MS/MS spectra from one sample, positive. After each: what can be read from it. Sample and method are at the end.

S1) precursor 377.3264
57.0704 [4%] = C4H9+ / 71.0858 [5%] = C5H11+ / 89.0599 [100%] / 97.0649 [5%] = C6H9O+ / 99.0442 [5%] = C5H7O2+ / 107.0704 [7%] = C4H11O3+ / 119.0166 [19%] / 120.9959 [7%]
123.0807 [4%] = C8H11O+ / 133.0863 [43%] / 139.0061 [5%] / 151.0965 [14%] = C6H15O4+ / 195.1231 [22%] = C8H19O5+ loss of C13H26
Interpretation: [M+H]+ of C21H44O5; a weak lead is 2-[2-[2-(2-tridecoxyethoxy)ethoxy]ethoxy]ethanol, CCCCCCCCCCCCCOCCOCCOCCOCCO or something close to it. Likely class: Organooxygen compounds. Elutes at 406 s.
Ranked candidates for C21H44O5 [M+H]+: 0.42 2-[2-[2-(2-tridecoxyethoxy)ethoxy]ethoxy]ethanol, CCCCCCCCCCCCCOCCOCCOCCOCCO; 0.58 not listed

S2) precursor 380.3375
57.0704 [20%] = C4H9+ / 71.0859 [15%] = C5H11+ / 85.1014 [15%] = C6H13+ / 89.0599 [100%] / 107.0705 [6%] = C4H11O3+ / 107.9670 [5%] / 133.0863 [40%] / 151.0968 [5%] = C6H15O4+
177.1123 [6%] / 195.1235 [21%] = C8H19O5+ loss of C12H27N
Interpretation: Likely 3,6,9,12-Tetraoxatetracosan-1-ol, CCCCCCCCCCCCOCCOCCOCCOCCO or a close isomer (C20H42O5, [M+NH4]+). Likely class: Organooxygen compounds. Elutes at 390 s.
Ranked candidates for C20H42O5 [M+NH4]+: 0.80 3,6,9,12-Tetraoxatetracosan-1-ol, CCCCCCCCCCCCOCCOCCOCCOCCO; 0.05 2-[2-[2-[2-(5-methylundecoxy)ethoxy]ethoxy]ethoxy]ethanol, CCCCCCC(C)CCCCOCCOCCOCCOCCO; 0.15 not listed

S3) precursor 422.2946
57.0704 [23%] = C4H9+ / 71.0859 [19%] = C5H11+ / 73.0288 [36%] = C3H5O2+ / 85.1014 [17%] = C6H13+ / 87.0442 [6%] = C4H7O2+ / 97.0648 [6%] = C6H9O+ / 99.0445 [5%] = C5H7O2+ / 101.0600 [5%] = C5H9O2+
105.0007 [60%] = C3H5O2S+ / 119.0165 [100%] = C4H7O2S+ / 137.0273 [9%] = C4H9O3S+ / 191.0379 [14%] = C7H11O4S+
Interpretation: Likely formula C21H40O5S ([M+NH4]+, ion C21H44NO5S+). Likely class: Carboxylic acids and derivatives. Elutes at 388 s.

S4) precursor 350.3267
89.0599 [100%] / 90.0633 [6%] / 107.0707 [5%] = C4H11O3+ / 133.0863 [15%] / 151.0969 [71%] = C6H15O4+ loss of C13H29N / 152.1002 [7%]
Interpretation: [M+NH4]+ of C19H40O4; a weak lead is 2-[2-(2-tridecoxyethoxy)ethoxy]ethanol, CCCCCCCCCCCCCOCCOCCOCCO or something close to it. Elutes at 406 s.
Ranked candidates for C19H40O4 [M+NH4]+: 0.50 2-[2-(2-tridecoxyethoxy)ethoxy]ethanol, CCCCCCCCCCCCCOCCOCCOCCO; 0.09 2-[2-(2-tridecan-2-yloxyethoxy)ethoxy]ethanol, CCCCCCCCCCCC(C)OCCOCCOCCO; 0.41 not listed

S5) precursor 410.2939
57.0704 [8%] = C4H9+ / 71.0859 [10%] = C5H11+ / 85.1014 [8%] = C6H13+ / 102.9850 [19%] = C3H3O2S+ / 120.9957 [100%] = C3H5O3S+ / 139.0065 [12%] = C3H7O4S+
Interpretation: Ion formula probably C20H44NO5S+. Elutes at 394 s.

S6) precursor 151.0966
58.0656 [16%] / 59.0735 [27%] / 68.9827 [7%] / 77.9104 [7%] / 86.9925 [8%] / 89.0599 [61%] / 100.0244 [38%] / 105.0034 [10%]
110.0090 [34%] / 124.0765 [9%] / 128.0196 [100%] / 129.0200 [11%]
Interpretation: Composition C6H15O4+; not identified further. Much of the strong signal is not assigned to this ion. Elutes at 406 s.

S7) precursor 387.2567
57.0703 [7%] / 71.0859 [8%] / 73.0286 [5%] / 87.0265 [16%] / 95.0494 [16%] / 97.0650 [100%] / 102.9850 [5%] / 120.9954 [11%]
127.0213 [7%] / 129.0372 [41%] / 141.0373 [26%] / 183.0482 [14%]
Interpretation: Small ions: 97.0650 C6H9O+, 95.0494 C6H7O+, 73.0286 C3H5O2+, 71.0859 C5H11+, 57.0703 C4H9+. Candidate ion formulas, none certain: C21H39O4S+ (89% of fragment height). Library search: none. Elutes at 406 s.

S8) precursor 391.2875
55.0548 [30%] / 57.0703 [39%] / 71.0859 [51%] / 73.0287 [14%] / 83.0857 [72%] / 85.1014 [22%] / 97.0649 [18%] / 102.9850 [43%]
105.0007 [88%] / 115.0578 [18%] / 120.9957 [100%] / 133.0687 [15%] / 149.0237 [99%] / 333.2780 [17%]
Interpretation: Small ions: 97.0649 C6H9O+, 85.1014 C6H13+, 83.0857 C6H11+, 73.0287 C3H5O2+, 71.0859 C5H11+, 57.0703 C4H9+, 55.0548 C4H7+. Candidate ion formulas, none certain: C21H43O4S+ (96% of fragment height). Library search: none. Elutes at 404 s.

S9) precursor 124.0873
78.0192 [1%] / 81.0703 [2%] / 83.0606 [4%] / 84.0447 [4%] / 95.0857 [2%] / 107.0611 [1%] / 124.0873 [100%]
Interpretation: Composition C6H10N3+; not identified further. Elutes at 389 s.

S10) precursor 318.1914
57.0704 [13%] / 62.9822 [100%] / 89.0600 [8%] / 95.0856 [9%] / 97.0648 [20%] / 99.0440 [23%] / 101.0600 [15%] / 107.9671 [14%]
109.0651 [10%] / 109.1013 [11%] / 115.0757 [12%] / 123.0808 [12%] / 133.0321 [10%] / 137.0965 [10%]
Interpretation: Ion formula probably C15H28NO6+. This ion alone may not settle the call. Much of the strong signal is not assigned to this ion. Elutes at 389 s.

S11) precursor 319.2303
55.0184 [29%] = C3H3O+ / 57.0704 [60%] = C4H9+ / 71.0859 [44%] = C5H11+ / 73.0287 [100%] = C3H5O2+ / 79.0214 [12%] = C2H7OS+ / 85.1014 [31%] = C6H13+ / 89.0596 [6%] / 97.0651 [12%] = C6H9O+
99.0444 [5%] = C5H7O2+ / 107.9669 [6%] / 115.0754 [5%] = C6H11O2+ / 123.0807 [6%] = C8H11O+ loss of C9H24O2S / 133.0322 [67%] = C5H9O2S+ loss of C12H26O / 151.0425 [8%] = C5H11O3S+ loss of C12H24
Interpretation: Ion formula probably C17H35O3S+. Elutes at 387 s.
Ranked candidates for C17H34O3S [M+H]+: 0.23 dodecyl 3-(2-hydroxyethylsulfanyl)propanoate, CCCCCCCCCCCCOC(=O)CCSCCO; 0.77 not listed

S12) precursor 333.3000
89.0599 [100%] / 95.0859 [4%] = C7H11+ / 97.0650 [13%] = C6H9O+ / 101.0603 [5%] = C5H9O2+ / 107.0706 [4%] = C4H11O3+ / 107.9670 [14%] / 113.0601 [5%] = C6H9O2+ / 133.0862 [15%]
149.0602 [28%] / 150.0635 [21%] / 151.0969 [33%] = C6H15O4+ loss of C13H26 / 184.8886 [4%]
Interpretation: [M+H]+ of C19H40O4; a weak lead is 2-[2-(2-tridecoxyethoxy)ethoxy]ethanol, CCCCCCCCCCCCCOCCOCCOCCO or something close to it. Elutes at 407 s.
Ranked candidates for C19H40O4 [M+H]+: 0.67 2-[2-(2-tridecoxyethoxy)ethoxy]ethanol, CCCCCCCCCCCCCOCCOCCOCCO; 0.03 2-[2-[2-(11-methyldodecoxy)ethoxy]ethoxy]ethanol, CC(C)CCCCCCCCCCOCCOCCOCCO; 0.30 not listed

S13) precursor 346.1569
57.0703 [8%] = C4H9+ / 71.0130 [7%] = C3H3O2+ / 97.0647 [7%] = C6H9O+ / 101.0599 [7%] = C5H9O2+ / 107.9671 [16%] / 111.0443 [6%] = C6H7O2+ / 159.0111 [9%] / 164.1072 [30%] = C10H14NO+ loss of C10H11ClO
179.9941 [23%] / 198.0685 [55%] = C10H13ClNO+ loss of C10H12O / 303.0994 [6%] / 305.1178 [8%] = C17H20ClNO2+• / 318.1269 [13%] = C18H21ClNO2+ loss of C2H4 / 346.1573 [100%] = C20H25ClNO2+ precursor
Interpretation: Likely formula C20H24ClNO2 ([M+H]+, ion C20H25ClNO2+). This scan alone may not settle the call. Elutes at 403 s.

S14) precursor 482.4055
69.0703 [6%] = C5H9+ / 89.0599 [100%] / 102.9848 [5%] / 120.9957 [36%] / 133.0864 [65%] / 177.1124 [11%] / 193.0172 [13%] / 283.1748 [6%] = C12H27O7+ loss of C13H29N
Interpretation: Likely formula C25H52O7 ([M+NH4]+, ion C25H56NO7+). Elutes at 404 s.
Ranked candidates for C25H52O7 [M+NH4]+: 0.09 CCCCCCCCCCCCCOCCOCCOCCOCCOCCOCCO; 0.09 CCCCCCCCCCCC(C)OCCOCCOCCOCCOCCOCCO (in silico); 0.03 CCCCCCC(CCCCCC)OCCOCCOCCOCCOCCOCCO (in silico); 0.79 not listed

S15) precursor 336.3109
57.0704 [26%] = C4H9+ / 59.0497 [5%] = C3H7O+ / 71.0859 [21%] = C5H11+ / 85.1014 [19%] = C6H13+ / 89.0599 [100%] / 97.0648 [5%] = C6H9O+ / 101.0601 [5%] = C5H9O2+ / 107.0708 [4%] = C4H11O3+
115.0756 [4%] = C6H11O2+ / 123.0807 [5%] = C8H11O+ / 133.0866 [21%] / 151.0969 [33%] = C6H15O4+ loss of C12H27N
Interpretation: Likely Triethylene Glycol Monododecyl Ether, CCCCCCCCCCCCOCCOCCOCCO or a close isomer (C18H38O4, [M+NH4]+). Likely class: Organooxygen compounds. Elutes at 390 s.
Ranked candidates for C18H38O4 [M+NH4]+: 0.77 Triethylene Glycol Monododecyl Ether, CCCCCCCCCCCCOCCOCCOCCO; 0.03 2-[2-[2-(10-methylundecoxy)ethoxy]ethoxy]ethanol, CC(C)CCCCCCCCCOCCOCCOCCO; 0.20 not listed

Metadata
Sample origin: Homo sapiens
Instrument: Q Exactive
Treatment: no bleaching (control)
Material: tooth crown (enamel and dentin)
Method: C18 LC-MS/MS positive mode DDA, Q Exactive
Study: phase 3 300 human teeth samples
Accession: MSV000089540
